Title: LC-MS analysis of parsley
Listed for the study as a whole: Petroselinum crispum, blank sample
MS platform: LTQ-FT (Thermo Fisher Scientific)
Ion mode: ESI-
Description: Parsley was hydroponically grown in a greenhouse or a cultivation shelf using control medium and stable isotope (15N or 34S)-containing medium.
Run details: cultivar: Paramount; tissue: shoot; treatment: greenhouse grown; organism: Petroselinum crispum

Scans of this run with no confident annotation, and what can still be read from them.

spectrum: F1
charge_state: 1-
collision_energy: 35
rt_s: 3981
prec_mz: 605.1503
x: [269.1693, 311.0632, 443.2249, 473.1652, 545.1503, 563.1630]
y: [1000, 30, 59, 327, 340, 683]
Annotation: Ion formula probably C28H29O15-. This scan alone may not settle the call. Much of the strong signal is not assigned to this ion.

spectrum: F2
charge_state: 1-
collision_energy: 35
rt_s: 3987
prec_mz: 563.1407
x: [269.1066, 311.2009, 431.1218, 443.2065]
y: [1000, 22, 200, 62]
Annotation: Ion formula probably C26H27O14-. This scan alone may not settle the call. Much of the strong signal is not assigned to this ion.

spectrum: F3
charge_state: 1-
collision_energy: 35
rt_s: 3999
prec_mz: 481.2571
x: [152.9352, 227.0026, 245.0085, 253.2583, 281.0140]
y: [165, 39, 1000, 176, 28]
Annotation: Ion formula probably C22H42O9P-.

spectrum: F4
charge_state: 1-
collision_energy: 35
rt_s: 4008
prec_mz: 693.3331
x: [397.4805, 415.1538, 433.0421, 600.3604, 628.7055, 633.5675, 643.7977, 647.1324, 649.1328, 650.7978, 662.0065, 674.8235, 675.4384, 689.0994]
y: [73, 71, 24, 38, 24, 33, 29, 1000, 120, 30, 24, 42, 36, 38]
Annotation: Ion formula probably C32H53O16-. This scan alone may not settle the call. Much of the strong signal is not assigned to this ion.

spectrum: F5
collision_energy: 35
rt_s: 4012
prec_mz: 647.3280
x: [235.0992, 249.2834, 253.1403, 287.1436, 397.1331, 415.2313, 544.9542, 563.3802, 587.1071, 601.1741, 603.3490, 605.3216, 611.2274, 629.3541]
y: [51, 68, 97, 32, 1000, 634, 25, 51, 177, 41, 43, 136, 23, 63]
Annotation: Ion formula probably C31H51O14-. This ion alone may not settle the call.

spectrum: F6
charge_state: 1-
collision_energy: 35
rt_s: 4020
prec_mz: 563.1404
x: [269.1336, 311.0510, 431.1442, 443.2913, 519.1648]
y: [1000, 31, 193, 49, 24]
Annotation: Likely formula C26H28O14 ([M-H]-, ion C26H27O14-). This scan alone may not settle the call.
Assigned peaks: 269.1336: C21H17-
Ranked candidates for C26H28O14 [M-H]-: Apiin, O=c1cc(-c2ccc(O)cc2)oc2cc(OC3OC(CO)C(O)C(O)C3OC3OCC(O)(CO)C3O)cc(O)c12: 30%; O=c1cc(-c2ccc(O)cc2)oc2cc(OC3OC(CO)C(OC4OCC(O)(CO)C4O)C(O)C3O)cc(O)c12: 3%; other: 67%

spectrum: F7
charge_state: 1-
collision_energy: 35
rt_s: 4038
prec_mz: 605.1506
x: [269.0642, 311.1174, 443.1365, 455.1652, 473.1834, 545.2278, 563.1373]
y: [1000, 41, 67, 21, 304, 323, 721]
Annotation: Ion formula C28H29O15-; adduct and structure open. This scan alone may not settle the call.

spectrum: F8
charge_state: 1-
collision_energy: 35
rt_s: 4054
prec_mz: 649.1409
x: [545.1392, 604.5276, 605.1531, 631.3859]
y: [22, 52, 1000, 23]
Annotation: Ion formula probably C29H29O17-.
Assigned peaks: 605.1531: C28H29O15-
Ranked candidates for C29H30O17 [M-H]-: Malonylapiin, O=C(O)CC(=O)OCC1OC(Oc2cc(O)c3c(=O)cc(-c4ccc(O)cc4)oc3c2)C(OC2OCC(O)(CO)C2O)C(O)C1O: 22%; Vitexin 6''-O-malonyl 2''-O-xyloside, O=C(O)CC(=O)OCC1OC(c2c(O)cc(O)c3c(=O)cc(-c4ccc(O)cc4)oc23)C(OC2OCC(O)C(O)C2O)C(O)C1O: 7%; other: 71%

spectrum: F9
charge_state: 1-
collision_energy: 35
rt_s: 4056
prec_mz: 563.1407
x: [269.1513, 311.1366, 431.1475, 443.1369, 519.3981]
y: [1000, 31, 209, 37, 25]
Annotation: Ion formula C26H27O14-; adduct and structure open. This scan alone may not settle the call. Much of the strong signal is not assigned to this ion.

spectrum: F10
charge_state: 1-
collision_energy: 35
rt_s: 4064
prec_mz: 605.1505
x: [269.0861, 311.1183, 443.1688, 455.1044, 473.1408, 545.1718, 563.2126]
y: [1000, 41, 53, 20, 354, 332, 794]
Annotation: Ion formula C28H29O15-; adduct and structure open. This scan alone may not settle the call.

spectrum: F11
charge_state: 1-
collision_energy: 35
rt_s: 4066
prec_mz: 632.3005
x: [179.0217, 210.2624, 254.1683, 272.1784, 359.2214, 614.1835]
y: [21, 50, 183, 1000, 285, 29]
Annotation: Formula candidates: C33H47NO9P- (82% of fragment height); C40H42NO6- (82% of fragment height). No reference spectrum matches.

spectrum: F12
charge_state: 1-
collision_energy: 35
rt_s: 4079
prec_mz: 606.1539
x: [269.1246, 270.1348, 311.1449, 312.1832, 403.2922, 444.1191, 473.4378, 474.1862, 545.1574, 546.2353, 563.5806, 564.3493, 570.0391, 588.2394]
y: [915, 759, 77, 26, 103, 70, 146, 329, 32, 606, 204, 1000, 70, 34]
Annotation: Ion formula probably C28H29O15-. What was isolated is the M+1 isotope of that ion.

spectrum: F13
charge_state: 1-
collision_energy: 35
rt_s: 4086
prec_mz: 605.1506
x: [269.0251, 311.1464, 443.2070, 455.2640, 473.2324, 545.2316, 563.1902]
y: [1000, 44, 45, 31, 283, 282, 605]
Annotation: Ion formula probably C28H29O15-. This scan alone may not settle the call. Much of the strong signal is not assigned to this ion.

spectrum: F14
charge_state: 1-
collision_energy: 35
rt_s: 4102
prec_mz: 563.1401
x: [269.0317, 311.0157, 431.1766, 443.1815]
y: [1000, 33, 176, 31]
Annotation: Ion formula C26H27O14-; adduct and structure open. This scan alone may not settle the call.

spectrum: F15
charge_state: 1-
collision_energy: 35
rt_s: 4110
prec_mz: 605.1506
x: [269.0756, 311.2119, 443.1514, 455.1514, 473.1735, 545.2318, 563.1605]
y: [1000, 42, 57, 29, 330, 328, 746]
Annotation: Ion formula probably C28H29O15-. This scan alone may not settle the call. Much of the strong signal is not assigned to this ion.

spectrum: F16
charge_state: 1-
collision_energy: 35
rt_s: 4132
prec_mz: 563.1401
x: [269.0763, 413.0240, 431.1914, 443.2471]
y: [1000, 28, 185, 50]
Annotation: Ion formula C26H27O14-; adduct and structure open. This scan alone may not settle the call. Much of the strong signal is not assigned to this ion.

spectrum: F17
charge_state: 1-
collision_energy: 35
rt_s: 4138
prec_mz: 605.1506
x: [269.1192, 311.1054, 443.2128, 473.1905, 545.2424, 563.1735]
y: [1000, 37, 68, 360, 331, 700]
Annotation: Ion formula probably C28H29O15-. This scan alone may not settle the call. Much of the strong signal is not assigned to this ion.

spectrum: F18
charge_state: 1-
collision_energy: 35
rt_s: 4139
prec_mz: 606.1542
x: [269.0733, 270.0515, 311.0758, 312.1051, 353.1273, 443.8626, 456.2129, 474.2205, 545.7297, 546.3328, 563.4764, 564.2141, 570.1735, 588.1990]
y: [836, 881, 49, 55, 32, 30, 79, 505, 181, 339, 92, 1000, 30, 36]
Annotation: Ion formula probably C28H29O15-. What was isolated is the M+1 isotope of that ion.

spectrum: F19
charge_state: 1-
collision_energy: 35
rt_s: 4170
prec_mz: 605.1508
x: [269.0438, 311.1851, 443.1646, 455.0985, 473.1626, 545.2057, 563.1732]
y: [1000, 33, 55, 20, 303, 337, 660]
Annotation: Ion formula probably C28H29O15-. This scan alone may not settle the call. Much of the strong signal is not assigned to this ion.

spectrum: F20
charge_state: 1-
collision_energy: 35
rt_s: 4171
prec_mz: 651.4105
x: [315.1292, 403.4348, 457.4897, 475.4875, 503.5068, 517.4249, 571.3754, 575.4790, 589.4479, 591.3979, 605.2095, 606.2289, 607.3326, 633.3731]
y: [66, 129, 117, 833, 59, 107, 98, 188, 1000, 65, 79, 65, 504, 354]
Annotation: Ion formula probably C36H59O10-. Much of the strong signal is not assigned to this ion.

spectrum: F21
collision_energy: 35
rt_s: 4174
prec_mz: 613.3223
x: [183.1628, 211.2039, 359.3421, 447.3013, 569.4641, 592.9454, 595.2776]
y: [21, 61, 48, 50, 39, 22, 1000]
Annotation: Ion formula probably C31H49O12-. This scan alone may not settle the call. Much of the strong signal is not assigned to this ion.

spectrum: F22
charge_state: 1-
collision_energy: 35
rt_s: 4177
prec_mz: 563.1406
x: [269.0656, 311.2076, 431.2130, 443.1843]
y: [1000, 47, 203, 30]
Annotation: Ion formula probably C26H27O14-.
Assigned peaks: 269.0656: C12H13O7-
Ranked candidates for C26H28O14 [M-H]-: Schaftoside, O=c1cc(-c2ccc(O)cc2)oc2c(C3OCC(O)C(O)C3O)c(O)c(C3OC(CO)C(O)C(O)C3O)c(O)c12: 11%; Apiin, O=c1cc(-c2ccc(O)cc2)oc2cc(OC3OC(CO)C(O)C(O)C3OC3OCC(O)(CO)C3O)cc(O)c12: 3%; other: 86%

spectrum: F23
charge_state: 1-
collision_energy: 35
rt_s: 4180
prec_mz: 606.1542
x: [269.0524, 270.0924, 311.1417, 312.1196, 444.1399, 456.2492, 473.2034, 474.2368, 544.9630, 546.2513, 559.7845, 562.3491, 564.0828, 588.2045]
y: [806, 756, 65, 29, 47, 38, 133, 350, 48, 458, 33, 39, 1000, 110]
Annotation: Ion formula probably C28H29O15-. What was isolated is the M+1 isotope of that ion.

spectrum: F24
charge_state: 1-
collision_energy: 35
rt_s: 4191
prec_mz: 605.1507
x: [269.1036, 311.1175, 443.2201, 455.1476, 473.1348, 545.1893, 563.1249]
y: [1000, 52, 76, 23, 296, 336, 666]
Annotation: Ion formula probably C28H29O15-. This scan alone may not settle the call. Much of the strong signal is not assigned to this ion.

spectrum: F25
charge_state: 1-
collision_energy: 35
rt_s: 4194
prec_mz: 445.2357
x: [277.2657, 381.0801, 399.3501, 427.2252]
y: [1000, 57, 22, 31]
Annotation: Formula candidates: C22H38O7P- (65% of fragment height); C24H33N2O6- (65% of fragment height). Top candidate: [M-H]- of C22H39O7P. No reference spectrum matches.

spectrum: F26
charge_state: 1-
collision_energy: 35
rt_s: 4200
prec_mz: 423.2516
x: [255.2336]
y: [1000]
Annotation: Ion formula probably C20H40O7P-.
Assigned peaks: 255.2336: C16H31O2-
Ranked candidates for C20H41O7P [M-H]-: CCCCCCCCCCCCCCCC(=O)OCC(O)COP(=O)(O)OC: 26%; other: 74%

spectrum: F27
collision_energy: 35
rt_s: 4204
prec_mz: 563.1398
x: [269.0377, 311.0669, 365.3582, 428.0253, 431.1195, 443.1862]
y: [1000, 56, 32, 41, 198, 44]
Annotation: Ion formula C26H27O14-; adduct and structure open. This scan alone may not settle the call.

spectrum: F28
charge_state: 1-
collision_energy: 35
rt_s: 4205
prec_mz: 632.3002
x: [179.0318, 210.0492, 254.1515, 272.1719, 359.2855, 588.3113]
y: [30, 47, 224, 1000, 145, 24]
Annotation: No confident formula. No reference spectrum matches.

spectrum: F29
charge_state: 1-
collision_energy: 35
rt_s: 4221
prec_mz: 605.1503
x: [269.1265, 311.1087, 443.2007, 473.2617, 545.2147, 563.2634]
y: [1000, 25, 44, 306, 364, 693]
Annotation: Ion formula probably C28H29O15-. This scan alone may not settle the call. Much of the strong signal is not assigned to this ion.
